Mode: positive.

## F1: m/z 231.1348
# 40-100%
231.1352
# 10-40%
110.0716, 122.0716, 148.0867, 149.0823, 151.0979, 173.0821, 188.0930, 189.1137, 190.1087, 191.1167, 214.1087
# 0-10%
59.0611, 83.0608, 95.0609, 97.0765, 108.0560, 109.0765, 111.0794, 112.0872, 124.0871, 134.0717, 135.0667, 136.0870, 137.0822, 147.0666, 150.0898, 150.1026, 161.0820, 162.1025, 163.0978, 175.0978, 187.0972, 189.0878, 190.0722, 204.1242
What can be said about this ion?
Tentative composition C11H15N6+. (p = 0.57). Elutes at 19.1 min.
Fragment ions: m/z 59.0611 C2H7N2+ (C9H8N4 lost); m/z 83.0608 C4H7N2+ (C7H8N4 lost); m/z 95.0609 C5H7N2+ (C6H8N4 lost); m/z 97.0765 C5H9N2+ (C6H6N4 lost); m/z 108.0560 C5H6N3+ (C6H9N3 lost); m/z 109.0765 C6H9N2+ (C5H6N4 lost); m/z 110.0716 C5H8N3+ (C6H7N3 lost); m/z 112.0872 C5H10N3+ (C6H5N3 lost); m/z 122.0716 C6H8N3+ (C5H7N3 lost); m/z 124.0871 C6H10N3+ (C5H5N3 lost); m/z 134.0717 C7H8N3+ (C4H7N3 lost); m/z 135.0667 C6H7N4+ (C5H8N2 lost); m/z 136.0870 C7H10N3+ (C4H5N3 lost); m/z 137.0822 C6H9N4+ (C5H6N2 lost); m/z 147.0666 C7H7N4+ (C4H8N2 lost); m/z 148.0867 C8H10N3+ (C3H5N3 lost); m/z 149.0823 C7H9N4+ (C4H6N2 lost); m/z 150.1026 C8H12N3+ (C3H3N3 lost); m/z 151.0979 C7H11N4+ (C4H4N2 lost); m/z 161.0820 C8H9N4+ (C3H6N2 lost); m/z 162.1025 C9H12N3+ (C2H3N3 lost); m/z 163.0978 C8H11N4+ (C3H4N2 lost); m/z 173.0821 C9H9N4+ (C2H6N2 lost); m/z 175.0978 C9H11N4+ (C2H4N2 lost); m/z 188.0930 C9H10N5+ (C2H5N lost); m/z 189.1137 C10H13N4+ (CH2N2 lost); m/z 190.1087 C9H12N5+ (C2H3N lost); m/z 191.1167 C9H13N5+•; m/z 204.1242 C10H14N5+ (HCN lost); m/z 214.1087 C11H12N5+ (NH3 lost); m/z 231.1352 C11H15N6+ (precursor)

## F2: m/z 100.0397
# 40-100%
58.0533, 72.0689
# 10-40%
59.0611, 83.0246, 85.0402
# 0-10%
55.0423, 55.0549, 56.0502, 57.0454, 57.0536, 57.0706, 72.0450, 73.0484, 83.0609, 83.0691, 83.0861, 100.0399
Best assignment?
Tentative composition C4H6NO2+. The call may need more than this one scan. Some main peaks are unassigned, so the spectrum may be mixed. Elutes at 19.3 min.

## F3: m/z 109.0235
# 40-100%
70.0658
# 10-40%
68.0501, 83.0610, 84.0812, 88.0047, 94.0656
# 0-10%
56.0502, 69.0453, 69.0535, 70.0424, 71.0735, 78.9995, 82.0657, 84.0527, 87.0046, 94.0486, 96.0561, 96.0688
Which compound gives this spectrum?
No confident match or formula. Elutes at 19.8 min.

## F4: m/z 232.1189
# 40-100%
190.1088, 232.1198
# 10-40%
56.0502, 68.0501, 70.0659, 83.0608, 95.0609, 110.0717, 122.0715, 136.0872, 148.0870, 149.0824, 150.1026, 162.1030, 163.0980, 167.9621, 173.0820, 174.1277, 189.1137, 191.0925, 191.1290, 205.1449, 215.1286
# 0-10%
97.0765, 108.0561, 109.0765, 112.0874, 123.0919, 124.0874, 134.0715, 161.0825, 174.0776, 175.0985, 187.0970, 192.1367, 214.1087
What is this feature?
Tentative composition C11H14N5O+. (p = 0.90). Elutes at 19.7 min.
Fragment ions: m/z 56.0502 C3H6N+ (C8H8N4O lost); m/z 68.0501 C4H6N+ (C7H8N4O lost); m/z 70.0659 C4H8N+ (C7H6N4O lost); m/z 83.0608 C4H7N2+ (C7H7N3O lost); m/z 95.0609 C5H7N2+ (C6H7N3O lost); m/z 97.0765 C5H9N2+ (C6H5N3O lost); m/z 108.0561 C5H6N3+ (C6H8N2O lost); m/z 109.0765 C6H9N2+ (C5H5N3O lost); m/z 110.0717 C5H8N3+ (C6H6N2O lost); m/z 112.0874 C5H10N3+ (C6H4N2O lost); m/z 122.0715 C6H8N3+ (C5H6N2O lost); m/z 123.0919 C7H11N2+ (C4H3N3O lost); m/z 124.0874 C6H10N3+ (C5H4N2O lost); m/z 134.0715 C7H8N3+ (C4H6N2O lost); m/z 136.0872 C7H10N3+ (C4H4N2O lost); m/z 148.0870 C8H10N3+ (C3H4N2O lost); m/z 149.0824 C7H9N4+ (C4H5NO lost); m/z 150.1026 C8H12N3+ (C3H2N2O lost); m/z 161.0825 C8H9N4+ (C3H5NO lost); m/z 162.1030 C9H12N3+ (C2H2N2O lost); m/z 163.0980 C8H11N4+ (C3H3NO lost); m/z 173.0820 C9H9N4+ (C2H5NO lost); m/z 174.0776 C8H8N5+ (C3H6O lost); m/z 175.0985 C9H11N4+ (C2H3NO lost); m/z 189.1137 C10H13N4+ (HNCO lost); m/z 190.1088 C9H12N5+ (C2H2O lost); m/z 191.0925 C9H11N4O+ (C2H3N lost); m/z 214.1087 C11H12N5+ (H2O lost); m/z 232.1198 C11H14N5O+ (precursor)

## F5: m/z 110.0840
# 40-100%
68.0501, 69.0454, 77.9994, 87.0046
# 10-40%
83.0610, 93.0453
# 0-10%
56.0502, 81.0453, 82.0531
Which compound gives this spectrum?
Low-mass fragments fit 83.0610 C4H7N2+, 81.0453 C4H5N2+, 69.0454 C3H5N2+, 68.0501 C4H6N+, 56.0502 C3H6N+. Elutes at 19.9 min.

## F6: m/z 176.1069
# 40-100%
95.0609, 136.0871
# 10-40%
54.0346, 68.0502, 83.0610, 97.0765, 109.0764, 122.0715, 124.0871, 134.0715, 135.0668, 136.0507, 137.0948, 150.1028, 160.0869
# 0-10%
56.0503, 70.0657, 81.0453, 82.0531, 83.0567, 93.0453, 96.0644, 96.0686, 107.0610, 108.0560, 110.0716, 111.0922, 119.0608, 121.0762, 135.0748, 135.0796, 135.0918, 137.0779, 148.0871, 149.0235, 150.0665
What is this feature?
Tentative composition C11H14NO+. The call may need more than this one scan. Elutes at 19.7 min.

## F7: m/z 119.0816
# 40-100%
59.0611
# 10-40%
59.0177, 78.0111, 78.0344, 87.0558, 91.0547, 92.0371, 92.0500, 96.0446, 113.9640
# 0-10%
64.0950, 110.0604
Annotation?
Tentative composition C4H11N2O2+. Elutes at 19.8 min.

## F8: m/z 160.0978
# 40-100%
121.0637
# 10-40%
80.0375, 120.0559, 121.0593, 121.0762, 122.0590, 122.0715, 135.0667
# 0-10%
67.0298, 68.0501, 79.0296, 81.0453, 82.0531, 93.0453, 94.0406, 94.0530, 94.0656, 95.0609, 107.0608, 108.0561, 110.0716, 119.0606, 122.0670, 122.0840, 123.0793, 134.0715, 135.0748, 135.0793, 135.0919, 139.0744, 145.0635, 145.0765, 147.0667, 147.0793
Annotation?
Low-mass fragments fit 121.0762 C7H9N2+, 94.0656 C6H8N+, 81.0453 C4H5N2+. Elutes at 19.9 min.

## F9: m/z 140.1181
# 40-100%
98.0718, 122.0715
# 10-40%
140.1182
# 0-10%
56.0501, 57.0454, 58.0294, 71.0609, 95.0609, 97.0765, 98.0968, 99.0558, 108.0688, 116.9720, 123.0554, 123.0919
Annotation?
Ion C7H14N3+, likely [M+H]+ of C7H13N3; structure open. (p = 0.83). Elutes at 19.2 min.
Fragment ions: m/z 98.0718 C4H8N3+ (C3H6 lost); m/z 140.1182 C7H14N3+ (precursor)

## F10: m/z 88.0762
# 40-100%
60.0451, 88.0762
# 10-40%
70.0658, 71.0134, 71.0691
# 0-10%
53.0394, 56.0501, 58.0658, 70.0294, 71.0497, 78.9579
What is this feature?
Precursor loses H2O to 70.0658, C2H4 to 60.0451. Low-mass fragments fit 71.0497 C4H7O+, 70.0658 C4H8N+, 60.0451 C2H6NO+, 58.0658 C3H8N+, 56.0501 C3H6N+. Commonly read as 70.0658 (proline immonium), though other structures fit. Elutes at 19.9 min.

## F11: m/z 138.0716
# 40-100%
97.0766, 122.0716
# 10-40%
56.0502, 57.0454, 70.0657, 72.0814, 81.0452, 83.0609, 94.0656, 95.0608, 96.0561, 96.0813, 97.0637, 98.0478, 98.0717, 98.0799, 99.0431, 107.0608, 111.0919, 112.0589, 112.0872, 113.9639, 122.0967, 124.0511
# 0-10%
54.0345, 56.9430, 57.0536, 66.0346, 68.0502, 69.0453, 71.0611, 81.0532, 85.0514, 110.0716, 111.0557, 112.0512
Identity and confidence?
Unassigned. Elutes at 19.4 min.

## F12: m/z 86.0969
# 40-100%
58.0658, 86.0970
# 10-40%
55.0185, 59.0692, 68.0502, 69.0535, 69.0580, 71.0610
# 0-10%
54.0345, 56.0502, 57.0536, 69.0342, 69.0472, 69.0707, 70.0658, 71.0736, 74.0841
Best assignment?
Ion C5H12N+, likely [M+H]+ of C5H11N; structure open. Elutes at 19.7 min.

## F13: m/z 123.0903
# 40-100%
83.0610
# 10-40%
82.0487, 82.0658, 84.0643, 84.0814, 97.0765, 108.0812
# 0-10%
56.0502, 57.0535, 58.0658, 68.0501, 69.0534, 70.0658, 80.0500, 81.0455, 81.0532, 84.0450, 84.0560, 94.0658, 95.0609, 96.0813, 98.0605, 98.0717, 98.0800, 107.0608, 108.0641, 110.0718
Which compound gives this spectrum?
Low-mass fragments fit 108.0812 C7H10N+, 97.0765 C5H9N2+, 84.0814 C5H10N+, 70.0658 C4H8N+, 56.0502 C3H6N+. Elutes at 19.4 min.

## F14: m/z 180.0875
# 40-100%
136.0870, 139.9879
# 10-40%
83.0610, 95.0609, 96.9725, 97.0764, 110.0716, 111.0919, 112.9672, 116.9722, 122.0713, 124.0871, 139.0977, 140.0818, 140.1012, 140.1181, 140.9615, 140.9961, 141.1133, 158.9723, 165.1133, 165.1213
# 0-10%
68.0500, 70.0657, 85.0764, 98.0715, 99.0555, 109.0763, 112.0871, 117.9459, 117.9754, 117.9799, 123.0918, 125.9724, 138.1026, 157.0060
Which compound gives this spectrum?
Low-mass fragments fit 136.0870 C7H10N3+, 124.0871 C6H10N3+, 123.0918 C7H11N2+, 122.0713 C6H8N3+, 112.0871 C5H10N3+, 111.0919 C6H11N2+, 110.0716 C5H8N3+, 109.0763 C6H9N2+, 99.0555 C4H7N2O+, 98.0715 C4H8N3+, 97.0764 C5H9N2+, 95.0609 C5H7N2+, 85.0764 C4H9N2+, 83.0610 C4H7N2+, 70.0657 C4H8N+. Elutes at 19.5 min.

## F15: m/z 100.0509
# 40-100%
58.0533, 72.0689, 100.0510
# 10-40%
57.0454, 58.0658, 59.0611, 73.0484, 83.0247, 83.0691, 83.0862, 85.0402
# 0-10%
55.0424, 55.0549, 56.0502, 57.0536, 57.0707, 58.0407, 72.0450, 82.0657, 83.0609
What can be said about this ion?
Precursor loses NH3 to 83.0247, HNCO to 57.0454. Low-mass fragments fit 85.0402 C3H5N2O+, 83.0247 C3H3N2O+, 72.0450 C3H6NO+, 57.0454 C2H5N2+, 56.0502 C3H6N+. Elutes at 19.7 min.

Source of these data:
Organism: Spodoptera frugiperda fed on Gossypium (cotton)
Acquired on: Q Exactive
Preparation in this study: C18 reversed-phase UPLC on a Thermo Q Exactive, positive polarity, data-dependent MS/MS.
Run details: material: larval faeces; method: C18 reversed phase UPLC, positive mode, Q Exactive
Data set: Massive Cotton pos gutcontent faeces
